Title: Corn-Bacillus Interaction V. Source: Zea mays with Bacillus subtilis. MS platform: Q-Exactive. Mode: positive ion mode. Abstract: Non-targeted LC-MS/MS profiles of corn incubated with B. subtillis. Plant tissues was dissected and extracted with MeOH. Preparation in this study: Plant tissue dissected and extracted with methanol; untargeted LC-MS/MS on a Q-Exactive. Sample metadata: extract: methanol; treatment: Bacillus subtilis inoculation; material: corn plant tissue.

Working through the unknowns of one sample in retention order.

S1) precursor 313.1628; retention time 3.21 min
VS [> 50 %] | 313.1614 [C14H26NaO6+ precursor]
S [20–50 %] | 281.1355 [C13H22NaO5+ (CH4O lost)]
M [5–20 %] | 209.1146 [C10H18NaO3+]
W [≤ 5 %] | 84.9606; 192.9133; 204.9358; 232.9319; 248.9000; 250.1473; 250.9420; 266.9105; 281.1073; 282.1430; 282.1730
Call: Ion C14H26NaO6+, likely [M+Na]+ of C14H26O6; structure open.

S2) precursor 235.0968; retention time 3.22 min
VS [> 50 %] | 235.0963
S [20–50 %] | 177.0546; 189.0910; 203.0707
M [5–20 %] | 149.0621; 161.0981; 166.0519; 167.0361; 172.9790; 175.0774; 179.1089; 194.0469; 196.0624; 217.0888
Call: The ion is C13H15O4+.

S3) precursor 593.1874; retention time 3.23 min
VS [> 50 %] | 283.0596 [C16H11O5+]; 299.0542 [C16H11O6+]; 379.0812; 397.0918 [C21H17O8+]
S [20–50 %] | 85.0285 [C4H5O2+]; 311.0547 [C17H11O6+]; 313.0695; 323.0966 [C12H19O10+]; 351.0863 [C20H15O6+]; 380.0847; 415.1024 [C21H19O9+]
M [5–20 %] | 352.0903; 411.1075 [C22H19O8+]; 429.1177 [C22H21O9+]
Call: Ion C28H33O14+, likely [M+H]+ of C28H32O14; structure open.
